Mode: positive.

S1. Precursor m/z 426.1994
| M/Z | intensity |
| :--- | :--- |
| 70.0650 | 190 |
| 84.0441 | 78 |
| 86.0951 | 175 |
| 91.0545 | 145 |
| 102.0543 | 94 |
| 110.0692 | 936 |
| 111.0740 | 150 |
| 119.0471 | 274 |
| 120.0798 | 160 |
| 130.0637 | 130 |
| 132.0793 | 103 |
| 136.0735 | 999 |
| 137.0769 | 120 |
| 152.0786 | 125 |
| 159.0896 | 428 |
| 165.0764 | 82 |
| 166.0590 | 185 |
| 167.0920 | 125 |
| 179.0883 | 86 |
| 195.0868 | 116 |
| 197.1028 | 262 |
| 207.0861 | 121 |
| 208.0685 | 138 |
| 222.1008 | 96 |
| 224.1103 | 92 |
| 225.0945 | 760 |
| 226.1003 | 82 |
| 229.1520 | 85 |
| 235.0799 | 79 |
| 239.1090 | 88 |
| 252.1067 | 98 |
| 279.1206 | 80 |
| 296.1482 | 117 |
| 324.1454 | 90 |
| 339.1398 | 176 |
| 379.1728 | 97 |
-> Fragments with one fitting formula: 132.0793 C9H10N+, 130.0637 C9H8N+, 102.0543 C4H8NO2+, 86.0951 C5H12N+, 84.0441 C4H6NO+, 70.0650 C4H8N+. Possible markers: 86.0951 (leucine or isoleucine immonium), 70.0650 (proline immonium). tR 208 s.

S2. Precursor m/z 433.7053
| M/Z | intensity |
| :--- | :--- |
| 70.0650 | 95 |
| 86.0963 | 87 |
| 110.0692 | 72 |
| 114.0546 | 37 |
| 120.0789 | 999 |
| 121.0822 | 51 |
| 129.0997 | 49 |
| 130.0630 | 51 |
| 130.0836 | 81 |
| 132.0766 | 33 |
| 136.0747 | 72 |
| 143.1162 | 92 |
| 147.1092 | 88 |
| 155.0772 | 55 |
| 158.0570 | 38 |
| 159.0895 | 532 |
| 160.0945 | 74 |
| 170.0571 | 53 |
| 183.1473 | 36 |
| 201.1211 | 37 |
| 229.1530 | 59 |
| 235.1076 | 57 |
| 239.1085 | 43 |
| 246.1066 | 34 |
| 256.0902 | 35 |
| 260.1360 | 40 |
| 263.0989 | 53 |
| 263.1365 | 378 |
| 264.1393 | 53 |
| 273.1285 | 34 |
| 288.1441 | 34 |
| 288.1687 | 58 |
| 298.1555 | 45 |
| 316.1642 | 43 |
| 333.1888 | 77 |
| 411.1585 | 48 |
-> Fragments with one fitting formula: 86.0963 C5H12N+, 70.0650 C4H8N+. tR 209 s.

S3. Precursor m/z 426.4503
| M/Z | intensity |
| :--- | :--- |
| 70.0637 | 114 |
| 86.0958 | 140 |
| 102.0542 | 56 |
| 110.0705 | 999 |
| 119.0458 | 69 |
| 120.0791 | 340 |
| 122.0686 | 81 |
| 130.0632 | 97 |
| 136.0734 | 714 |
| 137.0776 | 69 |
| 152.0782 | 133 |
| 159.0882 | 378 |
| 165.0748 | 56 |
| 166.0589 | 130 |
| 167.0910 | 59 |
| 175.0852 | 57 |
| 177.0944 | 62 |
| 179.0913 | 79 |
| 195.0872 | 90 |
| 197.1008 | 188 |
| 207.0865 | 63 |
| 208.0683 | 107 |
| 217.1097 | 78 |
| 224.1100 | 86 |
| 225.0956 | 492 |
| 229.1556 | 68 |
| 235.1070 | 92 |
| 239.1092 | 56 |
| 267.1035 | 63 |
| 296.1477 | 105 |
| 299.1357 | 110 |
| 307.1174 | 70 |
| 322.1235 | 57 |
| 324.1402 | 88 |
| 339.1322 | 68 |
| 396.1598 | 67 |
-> Fragments with one fitting formula: 102.0542 C4H8NO2+, 86.0958 C5H12N+, 70.0637 C4H8N+. tR 210 s.

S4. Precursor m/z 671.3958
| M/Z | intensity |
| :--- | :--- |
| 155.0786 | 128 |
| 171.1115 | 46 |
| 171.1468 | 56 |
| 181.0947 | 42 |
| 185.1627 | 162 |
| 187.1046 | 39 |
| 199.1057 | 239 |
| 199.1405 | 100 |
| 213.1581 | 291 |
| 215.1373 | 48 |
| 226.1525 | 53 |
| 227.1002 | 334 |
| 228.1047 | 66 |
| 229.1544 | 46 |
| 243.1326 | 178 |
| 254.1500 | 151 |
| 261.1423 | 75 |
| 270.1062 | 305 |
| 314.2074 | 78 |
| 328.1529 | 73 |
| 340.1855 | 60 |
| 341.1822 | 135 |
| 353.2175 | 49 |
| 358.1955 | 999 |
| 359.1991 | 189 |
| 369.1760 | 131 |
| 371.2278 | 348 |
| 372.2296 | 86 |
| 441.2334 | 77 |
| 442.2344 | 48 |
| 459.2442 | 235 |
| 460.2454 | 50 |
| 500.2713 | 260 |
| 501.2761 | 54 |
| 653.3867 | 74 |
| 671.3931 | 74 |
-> Ion C31H55N6O10+, likely [M+H]+ of C31H54N6O10; structure open. (p = 0.89). tR 211 s.
Fragment ions: 671.3931 = precursor; 442.2344 = C17H36N3O10+; 441.2334 = C20H33N4O7+; 341.1822 = C20H25N2O3+; 314.2074 = C20H28NO2+; 270.1062 = C11H16N3O5+; 226.1525 = C11H20N3O2+; 215.1373 = C10H19N2O3+; 213.1581 = C11H21N2O2+; 199.1057 = C9H15N2O3+; 185.1627 = C10H21N2O+; 181.0947 = C9H13N2O2+; 171.1468 = C9H19N2O+; 171.1115 = C8H15N2O2+

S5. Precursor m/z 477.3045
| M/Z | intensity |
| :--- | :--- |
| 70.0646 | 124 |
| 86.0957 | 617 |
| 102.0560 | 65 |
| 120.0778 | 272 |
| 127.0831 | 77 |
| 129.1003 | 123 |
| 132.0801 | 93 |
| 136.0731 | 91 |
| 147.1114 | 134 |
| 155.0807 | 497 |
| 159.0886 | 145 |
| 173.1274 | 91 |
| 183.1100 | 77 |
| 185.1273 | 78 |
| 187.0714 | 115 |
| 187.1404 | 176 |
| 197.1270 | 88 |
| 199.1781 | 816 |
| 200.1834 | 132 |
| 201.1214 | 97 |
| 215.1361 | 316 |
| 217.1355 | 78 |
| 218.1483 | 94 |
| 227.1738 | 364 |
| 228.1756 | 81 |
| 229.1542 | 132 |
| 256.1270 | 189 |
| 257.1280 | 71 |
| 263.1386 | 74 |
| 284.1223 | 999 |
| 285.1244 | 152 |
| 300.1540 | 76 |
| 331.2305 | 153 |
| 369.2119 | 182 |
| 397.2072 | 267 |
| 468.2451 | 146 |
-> Fragments with one fitting formula: 132.0801 C9H10N+, 86.0957 C5H12N+, 70.0646 C4H8N+. Possible markers: 86.0957 (leucine or isoleucine immonium). tR 214 s.

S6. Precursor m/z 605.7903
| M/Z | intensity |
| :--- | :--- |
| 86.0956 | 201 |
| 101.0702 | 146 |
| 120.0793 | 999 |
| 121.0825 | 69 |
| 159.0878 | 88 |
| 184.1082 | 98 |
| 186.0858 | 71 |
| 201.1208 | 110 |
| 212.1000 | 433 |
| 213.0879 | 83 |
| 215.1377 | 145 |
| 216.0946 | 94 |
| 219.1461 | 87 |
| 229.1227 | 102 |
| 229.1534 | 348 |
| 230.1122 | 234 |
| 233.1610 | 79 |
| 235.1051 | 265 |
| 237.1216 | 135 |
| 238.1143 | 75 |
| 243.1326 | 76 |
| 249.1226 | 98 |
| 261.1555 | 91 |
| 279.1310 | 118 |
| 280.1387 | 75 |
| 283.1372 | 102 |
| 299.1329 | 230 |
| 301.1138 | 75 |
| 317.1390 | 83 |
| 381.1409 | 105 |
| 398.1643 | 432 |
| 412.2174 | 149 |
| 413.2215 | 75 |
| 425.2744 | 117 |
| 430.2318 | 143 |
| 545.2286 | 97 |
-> Fragments with one fitting formula: 101.0702 C4H9N2O+, 86.0956 C5H12N+. Possible markers: 86.0956 (leucine or isoleucine immonium). tR 214 s.

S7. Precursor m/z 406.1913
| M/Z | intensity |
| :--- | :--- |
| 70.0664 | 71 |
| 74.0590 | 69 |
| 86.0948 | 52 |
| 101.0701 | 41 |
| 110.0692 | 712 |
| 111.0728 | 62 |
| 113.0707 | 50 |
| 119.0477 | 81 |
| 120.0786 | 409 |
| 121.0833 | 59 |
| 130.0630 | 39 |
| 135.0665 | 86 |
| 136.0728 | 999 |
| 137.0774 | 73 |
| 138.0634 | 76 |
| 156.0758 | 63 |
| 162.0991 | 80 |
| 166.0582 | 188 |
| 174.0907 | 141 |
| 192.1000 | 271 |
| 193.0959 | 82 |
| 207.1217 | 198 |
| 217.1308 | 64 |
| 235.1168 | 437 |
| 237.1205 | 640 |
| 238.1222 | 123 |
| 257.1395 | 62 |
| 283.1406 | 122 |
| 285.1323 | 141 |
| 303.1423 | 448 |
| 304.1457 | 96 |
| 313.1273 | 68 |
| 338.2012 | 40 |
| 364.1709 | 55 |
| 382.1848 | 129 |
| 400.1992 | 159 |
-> Fragments with one fitting formula: 86.0948 C5H12N+, 74.0590 C3H8NO+. tR 215 s.

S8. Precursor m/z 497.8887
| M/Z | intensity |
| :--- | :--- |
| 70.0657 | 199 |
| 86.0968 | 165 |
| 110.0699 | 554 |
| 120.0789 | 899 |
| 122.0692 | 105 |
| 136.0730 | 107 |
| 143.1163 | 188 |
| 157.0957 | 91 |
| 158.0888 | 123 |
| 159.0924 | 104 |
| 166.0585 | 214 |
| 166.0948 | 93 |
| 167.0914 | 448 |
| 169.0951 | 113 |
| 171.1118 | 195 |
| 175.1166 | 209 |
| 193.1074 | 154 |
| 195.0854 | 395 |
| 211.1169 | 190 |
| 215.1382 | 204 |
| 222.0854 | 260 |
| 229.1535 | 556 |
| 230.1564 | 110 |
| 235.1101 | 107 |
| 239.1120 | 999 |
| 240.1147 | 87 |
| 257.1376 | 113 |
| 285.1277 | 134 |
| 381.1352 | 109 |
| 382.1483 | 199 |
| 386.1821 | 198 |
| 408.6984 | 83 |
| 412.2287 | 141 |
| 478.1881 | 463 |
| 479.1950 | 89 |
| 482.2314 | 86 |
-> Fragments with one fitting formula: 86.0968 C5H12N+, 70.0657 C4H8N+. Possible markers: 86.0968 (leucine or isoleucine immonium), 70.0657 (proline immonium). tR 219 s.

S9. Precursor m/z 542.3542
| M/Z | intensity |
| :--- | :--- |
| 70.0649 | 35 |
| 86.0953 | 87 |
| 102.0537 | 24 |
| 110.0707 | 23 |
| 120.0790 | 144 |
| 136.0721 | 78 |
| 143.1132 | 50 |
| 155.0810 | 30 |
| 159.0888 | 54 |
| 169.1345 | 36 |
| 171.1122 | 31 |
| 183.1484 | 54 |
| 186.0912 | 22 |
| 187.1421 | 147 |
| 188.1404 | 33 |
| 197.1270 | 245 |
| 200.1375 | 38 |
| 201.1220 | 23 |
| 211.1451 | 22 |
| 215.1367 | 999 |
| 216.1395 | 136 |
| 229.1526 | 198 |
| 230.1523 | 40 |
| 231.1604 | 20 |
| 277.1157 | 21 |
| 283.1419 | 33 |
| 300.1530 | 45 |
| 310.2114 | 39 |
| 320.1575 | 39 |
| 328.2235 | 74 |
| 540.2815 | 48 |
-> Ion C26H48N5O7+, likely [M+H]+ of C26H47N5O7; structure open. (p = 0.87). tR 220 s.
Fragment ions: 300.1530 = C13H22N3O5+; 230.1523 = C15H20NO+; 229.1526 = C11H21N2O3+; 215.1367 = C10H19N2O3+; 197.1270 = C10H17N2O2+; 187.1421 = C9H19N2O2+; 183.1484 = C10H19N2O+; 159.0888 = C10H11N2+; 86.0953 = C5H12N+

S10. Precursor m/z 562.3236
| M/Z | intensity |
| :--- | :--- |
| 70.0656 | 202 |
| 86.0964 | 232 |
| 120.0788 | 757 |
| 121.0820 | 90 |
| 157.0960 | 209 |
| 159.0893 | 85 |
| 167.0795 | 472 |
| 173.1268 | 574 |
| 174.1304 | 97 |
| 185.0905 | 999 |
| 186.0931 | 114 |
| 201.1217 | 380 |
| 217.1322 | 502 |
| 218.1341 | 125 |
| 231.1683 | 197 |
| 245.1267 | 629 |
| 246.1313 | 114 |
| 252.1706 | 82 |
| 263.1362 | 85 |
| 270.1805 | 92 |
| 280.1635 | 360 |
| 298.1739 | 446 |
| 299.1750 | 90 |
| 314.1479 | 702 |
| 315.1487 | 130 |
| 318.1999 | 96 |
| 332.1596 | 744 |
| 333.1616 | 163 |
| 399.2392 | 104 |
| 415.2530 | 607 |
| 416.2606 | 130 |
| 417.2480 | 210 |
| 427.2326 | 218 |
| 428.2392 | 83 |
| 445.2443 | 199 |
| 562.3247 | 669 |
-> Neutral losses: C6H10O4 to 416.2606. Fragments with one fitting formula: 86.0964 C5H12N+, 70.0656 C4H8N+. Possible markers: 86.0964 (leucine or isoleucine immonium), 70.0656 (proline immonium). tR 220 s.

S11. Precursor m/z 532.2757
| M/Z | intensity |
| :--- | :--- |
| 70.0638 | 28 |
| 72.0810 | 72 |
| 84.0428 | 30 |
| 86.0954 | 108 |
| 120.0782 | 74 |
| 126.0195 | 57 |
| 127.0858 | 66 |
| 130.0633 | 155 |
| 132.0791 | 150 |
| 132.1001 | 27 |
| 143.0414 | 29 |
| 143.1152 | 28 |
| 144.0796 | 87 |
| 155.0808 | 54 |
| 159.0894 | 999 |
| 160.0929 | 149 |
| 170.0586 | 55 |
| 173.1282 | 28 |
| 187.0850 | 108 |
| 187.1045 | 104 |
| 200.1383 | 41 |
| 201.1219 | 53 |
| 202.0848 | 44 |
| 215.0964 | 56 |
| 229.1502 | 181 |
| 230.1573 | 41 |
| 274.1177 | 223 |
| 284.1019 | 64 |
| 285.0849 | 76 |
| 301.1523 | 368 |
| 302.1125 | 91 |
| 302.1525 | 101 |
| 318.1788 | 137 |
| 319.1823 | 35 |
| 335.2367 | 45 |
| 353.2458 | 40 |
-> Ion C26H38N5O7+, likely [M+H]+ of C26H37N5O7; structure open. Likely class: Polypeptides. (p = 0.90). tR 221 s.
Fragment ions: 318.1788 = C17H24N3O3+; 302.1125 = C15H16N3O4+; 301.1523 = C17H21N2O3+; 285.0849 = C15H13N2O4+; 230.1573 = C9H20N5O2+; 215.0964 = C4H15N4O6+; 202.0848 = C12H12NO2+; 201.1219 = C9H17N2O3+; 200.1383 = C9H18N3O2+; 187.0850 = C11H11N2O+; 170.0586 = C11H8NO+; 159.0894 = C10H11N2+; 155.0808 = C7H11N2O2+; 144.0796 = C10H10N+; 132.0791 = C9H10N+; 130.0633 = C9H8N+; 127.0858 = C6H11N2O+; 86.0954 = C5H12N+; 72.0810 = C4H10N+
Ranked candidates for C26H37N5O7 [M+H]+: 0.08 CCC(C)C(NC(=O)C(Cc1c[nH]c2ccccc12)NC(=O)C(CC(=O)O)NC(=O)C(N)C(C)C)C(=O)O (in silico); 0.04 CC(C)CC(NC(=O)C(Cc1c[nH]c2ccccc12)NC(=O)C(CC(=O)O)NC(=O)C(N)C(C)C)C(=O)O (in silico); 0.88 something else

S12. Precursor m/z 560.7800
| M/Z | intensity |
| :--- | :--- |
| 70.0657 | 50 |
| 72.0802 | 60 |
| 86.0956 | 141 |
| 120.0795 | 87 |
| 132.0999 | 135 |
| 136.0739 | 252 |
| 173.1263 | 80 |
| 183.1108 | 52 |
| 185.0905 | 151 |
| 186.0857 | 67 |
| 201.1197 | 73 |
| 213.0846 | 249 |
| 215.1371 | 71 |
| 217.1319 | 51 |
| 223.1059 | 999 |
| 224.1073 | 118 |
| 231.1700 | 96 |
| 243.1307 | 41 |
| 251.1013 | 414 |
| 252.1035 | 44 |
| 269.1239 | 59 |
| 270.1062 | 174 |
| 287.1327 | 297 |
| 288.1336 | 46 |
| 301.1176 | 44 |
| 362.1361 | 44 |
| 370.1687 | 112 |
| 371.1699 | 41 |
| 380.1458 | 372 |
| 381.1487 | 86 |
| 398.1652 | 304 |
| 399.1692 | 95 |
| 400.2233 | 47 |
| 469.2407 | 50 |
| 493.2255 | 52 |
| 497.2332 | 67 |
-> Fragments with one fitting formula: 86.0956 C5H12N+, 72.0802 C4H10N+. tR 222 s.

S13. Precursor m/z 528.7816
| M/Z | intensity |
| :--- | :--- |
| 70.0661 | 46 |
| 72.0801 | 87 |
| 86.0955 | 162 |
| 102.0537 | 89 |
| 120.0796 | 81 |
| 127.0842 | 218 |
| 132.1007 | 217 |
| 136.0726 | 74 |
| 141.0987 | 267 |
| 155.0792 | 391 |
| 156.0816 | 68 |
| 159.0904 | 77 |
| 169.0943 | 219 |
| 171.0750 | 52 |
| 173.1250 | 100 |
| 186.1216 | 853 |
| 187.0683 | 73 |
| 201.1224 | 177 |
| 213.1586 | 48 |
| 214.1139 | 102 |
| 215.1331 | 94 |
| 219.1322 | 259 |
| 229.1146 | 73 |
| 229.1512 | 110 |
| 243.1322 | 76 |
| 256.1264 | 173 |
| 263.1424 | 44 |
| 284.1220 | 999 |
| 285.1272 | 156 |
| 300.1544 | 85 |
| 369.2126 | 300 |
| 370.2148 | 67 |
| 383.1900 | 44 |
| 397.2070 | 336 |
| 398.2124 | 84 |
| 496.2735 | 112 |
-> Fragments with one fitting formula: 102.0537 C4H8NO2+, 86.0955 C5H12N+, 72.0801 C4H10N+. Possible markers: 86.0955 (leucine or isoleucine immonium). tR 224 s.

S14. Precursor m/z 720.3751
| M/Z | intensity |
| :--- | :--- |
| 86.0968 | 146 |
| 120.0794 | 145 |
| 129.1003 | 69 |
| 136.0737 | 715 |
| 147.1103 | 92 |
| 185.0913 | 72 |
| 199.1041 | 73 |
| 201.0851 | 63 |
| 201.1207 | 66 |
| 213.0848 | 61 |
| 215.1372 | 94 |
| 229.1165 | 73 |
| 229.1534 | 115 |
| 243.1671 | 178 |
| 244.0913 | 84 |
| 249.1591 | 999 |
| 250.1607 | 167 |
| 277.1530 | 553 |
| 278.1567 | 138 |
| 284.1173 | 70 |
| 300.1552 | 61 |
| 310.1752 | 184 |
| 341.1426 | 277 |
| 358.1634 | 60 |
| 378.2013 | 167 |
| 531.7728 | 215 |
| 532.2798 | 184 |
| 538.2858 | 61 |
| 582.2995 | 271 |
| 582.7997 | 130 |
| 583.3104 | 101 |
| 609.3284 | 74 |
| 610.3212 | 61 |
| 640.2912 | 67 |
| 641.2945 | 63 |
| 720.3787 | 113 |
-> Fragments with one fitting formula: 147.1103 C6H15N2O2+, 86.0968 C5H12N+. tR 226 s.

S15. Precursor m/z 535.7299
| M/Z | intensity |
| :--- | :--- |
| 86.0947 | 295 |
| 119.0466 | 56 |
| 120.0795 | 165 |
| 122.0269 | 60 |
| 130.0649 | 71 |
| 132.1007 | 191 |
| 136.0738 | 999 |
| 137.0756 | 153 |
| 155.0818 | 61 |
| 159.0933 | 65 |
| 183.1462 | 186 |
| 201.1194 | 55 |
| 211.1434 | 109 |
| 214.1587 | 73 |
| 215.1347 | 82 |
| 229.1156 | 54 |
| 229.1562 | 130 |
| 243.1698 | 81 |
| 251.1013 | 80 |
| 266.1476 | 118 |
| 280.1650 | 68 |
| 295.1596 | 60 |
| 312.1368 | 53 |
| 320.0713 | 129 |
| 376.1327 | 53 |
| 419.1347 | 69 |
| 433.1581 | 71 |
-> Fragments with one fitting formula: 130.0649 C9H8N+, 86.0947 C5H12N+. Possible markers: 86.0947 (leucine or isoleucine immonium). tR 227 s.

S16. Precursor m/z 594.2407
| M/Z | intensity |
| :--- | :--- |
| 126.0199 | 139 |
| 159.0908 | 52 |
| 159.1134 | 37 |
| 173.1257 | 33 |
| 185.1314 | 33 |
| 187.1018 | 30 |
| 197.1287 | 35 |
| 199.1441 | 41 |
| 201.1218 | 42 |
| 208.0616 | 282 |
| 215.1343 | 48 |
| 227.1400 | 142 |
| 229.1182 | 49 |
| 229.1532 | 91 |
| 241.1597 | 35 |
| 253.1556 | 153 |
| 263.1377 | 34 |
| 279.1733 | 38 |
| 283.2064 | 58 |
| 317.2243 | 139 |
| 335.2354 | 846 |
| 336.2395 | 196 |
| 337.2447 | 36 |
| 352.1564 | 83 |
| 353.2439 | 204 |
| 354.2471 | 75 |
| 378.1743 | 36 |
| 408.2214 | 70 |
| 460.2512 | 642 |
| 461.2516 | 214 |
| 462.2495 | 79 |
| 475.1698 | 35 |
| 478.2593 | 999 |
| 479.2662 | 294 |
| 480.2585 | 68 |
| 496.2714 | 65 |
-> Ion C26H44NO10S2+, likely [M+H]+ of C26H43NO10S2; structure open. Likely class: Steroids and steroid derivatives. (p = 0.83). tR 227 s.
Fragment ions: 496.2714 = C26H42NO6S+ (H2O4S lost); 480.2585 = C22H42NO8S+; 462.2495 = C22H40NO7S+; 353.2439 = C24H33O2+; 283.2064 = C17H31OS+; 253.1556 = C18H21O+; 229.1182 = C15H17O2+; 227.1400 = C16H19O+; 208.0616 = C7H14NO4S+; 126.0199 = C2H8NO3S+

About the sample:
Sample origin: Mus musculus
Mass spectrometer: impact
Sample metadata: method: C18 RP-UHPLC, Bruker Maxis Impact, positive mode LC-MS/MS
Keywords: GNPS, Metabolomics, mus musculus
